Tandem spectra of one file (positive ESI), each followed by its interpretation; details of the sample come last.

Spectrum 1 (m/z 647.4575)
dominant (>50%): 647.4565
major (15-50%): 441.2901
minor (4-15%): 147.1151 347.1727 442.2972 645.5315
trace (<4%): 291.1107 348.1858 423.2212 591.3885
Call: Ion C42H64O3P+, likely [M+H]+ of C42H63O3P; structure open. A better scan would help confirm this. tR 707 s.
Possible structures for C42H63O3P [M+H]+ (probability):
Irgafos 168, CC(C)(C)c1ccc(OP(Oc2ccc(C(C)(C)C)cc2C(C)(C)C)Oc2ccc(C(C)(C)C)cc2C(C)(C)C)c(C(C)(C)C)c1 (0.15)
tris(3,5-ditert-butylphenyl) phosphite, CC(C)(C)c1cc(OP(Oc2cc(C(C)(C)C)cc(C(C)(C)C)c2)Oc2cc(C(C)(C)C)cc(C(C)(C)C)c2)cc(C(C)(C)C)c1 (0.05)
not listed (0.80)

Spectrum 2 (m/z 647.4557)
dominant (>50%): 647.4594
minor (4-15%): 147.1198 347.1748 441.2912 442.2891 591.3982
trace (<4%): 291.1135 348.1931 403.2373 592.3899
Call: Ion formula C42H64O3P+; adduct and structure open. A better scan would help confirm this. tR 708 s.

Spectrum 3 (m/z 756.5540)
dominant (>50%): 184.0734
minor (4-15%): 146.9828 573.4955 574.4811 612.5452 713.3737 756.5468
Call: Ion C42H79NO8P+, likely [M+H]+ of C42H78NO8P; structure open. Likely class: Glycerophospholipids. tR 712 s.
Annotated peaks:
m/z 184.0734 C5H15NO4P+
m/z 574.4811 C36H64NO4+ (loss of C6H15O4P)
m/z 612.5452 C37H75NO3P+ (loss of C5H4O5)
m/z 756.5468 C42H79NO8P+ (precursor)

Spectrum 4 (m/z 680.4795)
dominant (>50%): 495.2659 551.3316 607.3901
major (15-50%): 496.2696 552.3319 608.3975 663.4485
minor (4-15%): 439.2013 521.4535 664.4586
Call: [M+NH4]+ of C42H63O4P; probably Tris(2,4-di-tert-butylphenyl)phosphate, CC(C)(C)c1ccc(OP(=O)(Oc2ccc(C(C)(C)C)cc2C(C)(C)C)Oc2ccc(C(C)(C)C)cc2C(C)(C)C)c(C(C)(C)C)c1 or a near isomer. tR 721 s.
Annotated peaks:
m/z 439.2013 C26H32O4P+
m/z 495.2659 C30H40O4P+ (loss of C12H27N)
m/z 607.3901 C38H56O4P+ (loss of C4H11N)
m/z 608.3975 C38H57O4P+•
m/z 664.4586 C42H65O4P+•
Possible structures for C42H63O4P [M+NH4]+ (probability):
Tris(2,4-di-tert-butylphenyl)phosphate, CC(C)(C)c1ccc(OP(=O)(Oc2ccc(C(C)(C)C)cc2C(C)(C)C)Oc2ccc(C(C)(C)C)cc2C(C)(C)C)c(C(C)(C)C)c1 (0.39)
not listed (0.61)

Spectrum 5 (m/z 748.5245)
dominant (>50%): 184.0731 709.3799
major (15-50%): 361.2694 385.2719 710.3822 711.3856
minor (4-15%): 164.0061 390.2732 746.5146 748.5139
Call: Tentative composition C43H75NO7P+. tR 728 s.

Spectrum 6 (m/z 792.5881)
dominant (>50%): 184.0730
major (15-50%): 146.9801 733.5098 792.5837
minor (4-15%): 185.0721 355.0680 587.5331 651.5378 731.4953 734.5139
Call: Ion C46H83NO7P+, likely [M+H]+ of C46H82NO7P; structure open. A better scan would help confirm this. tR 731 s.
Annotated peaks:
m/z 184.0730 C5H15NO4P+
m/z 792.5837 C46H83NO7P+ (precursor)

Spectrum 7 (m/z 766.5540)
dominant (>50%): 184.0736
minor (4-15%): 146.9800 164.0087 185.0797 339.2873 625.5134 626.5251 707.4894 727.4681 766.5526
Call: Tentative composition C40H81NO10P+. A better scan would help confirm this. tR 731 s.
Annotated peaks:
m/z 184.0736 C5H15NO4P+
m/z 339.2873 C21H39O3+
m/z 625.5134 C34H74O7P+ (loss of C6H7NO3)
m/z 626.5251 C37H73NO4P+ (loss of C3H8O6)
m/z 766.5526 C40H81NO10P+ (precursor)

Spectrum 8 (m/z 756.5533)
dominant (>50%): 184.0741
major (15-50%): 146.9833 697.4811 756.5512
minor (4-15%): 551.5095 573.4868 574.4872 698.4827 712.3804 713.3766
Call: Tentative composition C42H79NO8P+. tR 734 s.

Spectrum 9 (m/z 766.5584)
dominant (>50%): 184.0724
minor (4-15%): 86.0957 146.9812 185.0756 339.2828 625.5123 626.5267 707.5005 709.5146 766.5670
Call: Tentative composition C40H81NO10P+. tR 736 s.
Annotated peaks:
m/z 86.0957 C5H12N+
m/z 184.0724 C5H15NO4P+
m/z 626.5267 C37H73NO4P+ (loss of C3H8O6)

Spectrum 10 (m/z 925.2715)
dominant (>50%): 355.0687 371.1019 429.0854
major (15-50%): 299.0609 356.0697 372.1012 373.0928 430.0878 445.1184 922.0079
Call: Reads as siloxane background ion. tR 750 s.

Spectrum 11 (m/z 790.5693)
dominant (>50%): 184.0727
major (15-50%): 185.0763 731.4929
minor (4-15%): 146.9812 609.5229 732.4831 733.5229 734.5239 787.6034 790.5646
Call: Tentative composition C46H81NO7P+. A better scan would help confirm this. tR 760 s.
Annotated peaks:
m/z 184.0727 C5H15NO4P+
m/z 790.5646 C46H81NO7P+ (precursor)

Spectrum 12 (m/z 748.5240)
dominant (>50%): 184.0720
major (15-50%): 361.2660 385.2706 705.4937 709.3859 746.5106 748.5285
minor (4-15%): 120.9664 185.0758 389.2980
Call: Tentative composition C41H76NNaO7P+. A better scan would help confirm this. tR 763 s.

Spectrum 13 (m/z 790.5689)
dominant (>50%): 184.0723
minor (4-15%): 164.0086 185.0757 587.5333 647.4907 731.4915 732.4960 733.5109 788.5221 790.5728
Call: Tentative composition C46H81NO7P+. A better scan would help confirm this. tR 764 s.
Annotated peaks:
m/z 184.0723 C5H15NO4P+
m/z 732.4960 C42H71NO7P+ (loss of C4H10)
m/z 790.5728 C46H81NO7P+ (precursor)

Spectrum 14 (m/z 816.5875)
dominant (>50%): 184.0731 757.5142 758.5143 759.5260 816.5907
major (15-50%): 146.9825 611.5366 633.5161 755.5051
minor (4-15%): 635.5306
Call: A weak lead: PC O-40:8, C48H82NO7P, [M+H]+. A better scan would help confirm this. tR 766 s.
Annotated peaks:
m/z 184.0731 C5H15NO4P+
m/z 611.5366 C41H71O3+
m/z 757.5142 C45H74O7P+ (loss of C3H9N)
m/z 816.5907 C48H83NO7P+ (precursor)

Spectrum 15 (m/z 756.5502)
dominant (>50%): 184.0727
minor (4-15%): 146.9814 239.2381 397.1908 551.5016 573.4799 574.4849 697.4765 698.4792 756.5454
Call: Tentative composition C40H80NNaO8P+. Likely class: Glycerophospholipids. tR 766 s.
Annotated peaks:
m/z 146.9814 C2H5NaO4P+
m/z 697.4765 C37H71NaO8P+ (loss of C3H9N)
m/z 756.5454 C40H80NNaO8P+ (precursor)

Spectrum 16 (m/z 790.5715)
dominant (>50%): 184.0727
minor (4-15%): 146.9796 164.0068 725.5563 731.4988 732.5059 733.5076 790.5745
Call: Tentative composition C44H82NNaO7P+. tR 773 s.
Annotated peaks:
m/z 731.4988 C41H73NaO7P+ (loss of C3H9N)
m/z 790.5745 C44H82NNaO7P+ (precursor)

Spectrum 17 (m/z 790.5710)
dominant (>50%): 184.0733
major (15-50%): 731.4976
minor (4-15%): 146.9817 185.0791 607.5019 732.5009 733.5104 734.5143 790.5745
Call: Tentative composition C44H82NNaO7P+. tR 775 s.
Annotated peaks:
m/z 146.9817 C2H5NaO4P+
m/z 731.4976 C41H73NaO7P+ (loss of C3H9N)
m/z 733.5104 C41H75NaO7P+ (loss of C3H7N)
m/z 790.5745 C44H82NNaO7P+ (precursor)

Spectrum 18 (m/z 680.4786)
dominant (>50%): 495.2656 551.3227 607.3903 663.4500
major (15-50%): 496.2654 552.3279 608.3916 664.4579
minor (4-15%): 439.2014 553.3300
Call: Tentative composition C42H67NO4P+. tR 785 s.
Annotated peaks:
m/z 439.2014 C26H32O4P+
m/z 495.2656 C30H40O4P+ (loss of C12H27N)
m/z 607.3903 C38H56O4P+ (loss of C4H11N)
m/z 663.4500 C42H64O4P+ (loss of NH3)
m/z 664.4579 C42H65O4P+•

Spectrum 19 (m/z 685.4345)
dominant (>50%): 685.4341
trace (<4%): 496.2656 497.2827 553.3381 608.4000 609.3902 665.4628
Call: Tentative composition C42H63NaO4P+. Another ion of the same compound would help confirm this. tR 786 s.

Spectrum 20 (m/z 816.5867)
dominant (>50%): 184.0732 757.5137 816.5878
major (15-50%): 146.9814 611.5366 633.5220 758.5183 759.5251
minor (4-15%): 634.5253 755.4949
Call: Tentative composition C46H84NNaO7P+. tR 789 s.
Annotated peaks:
m/z 146.9814 C2H5NaO4P+
m/z 757.5137 C43H75NaO7P+ (loss of C3H9N)
m/z 816.5878 C46H84NNaO7P+ (precursor)

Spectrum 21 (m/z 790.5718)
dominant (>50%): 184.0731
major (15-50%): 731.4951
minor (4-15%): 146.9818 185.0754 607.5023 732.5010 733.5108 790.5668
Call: Tentative composition C44H82NNaO7P+. tR 789 s.
Annotated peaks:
m/z 146.9818 C2H5NaO4P+
m/z 731.4951 C41H73NaO7P+ (loss of C3H9N)
m/z 733.5108 C41H75NaO7P+ (loss of C3H7N)
m/z 790.5668 C44H82NNaO7P+ (precursor)

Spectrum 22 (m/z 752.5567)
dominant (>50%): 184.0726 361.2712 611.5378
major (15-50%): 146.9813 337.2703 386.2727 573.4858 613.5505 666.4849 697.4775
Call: Ion formula C43H79NO7P+; adduct and structure open. tR 791 s.

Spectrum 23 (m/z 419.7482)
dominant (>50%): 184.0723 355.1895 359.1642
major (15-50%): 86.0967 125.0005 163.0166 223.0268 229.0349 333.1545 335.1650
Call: By mass alone: 86.0967 C5H12N+. tR 798 s.

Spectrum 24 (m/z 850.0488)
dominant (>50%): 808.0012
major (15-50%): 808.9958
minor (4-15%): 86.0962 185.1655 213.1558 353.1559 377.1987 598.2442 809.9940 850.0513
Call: Mass differences fit C3H6 to 808.0012. By mass alone: 86.0962 C5H12N+. tR 817 s.

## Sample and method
Sample origin: Homo sapiens
MS platform: maXis
Extract: ethyl acetate and methanol
Material: sputum
Clinical group: cystic fibrosis
Method: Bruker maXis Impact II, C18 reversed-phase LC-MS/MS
Data set: Longitudinal CF Sputum Samples
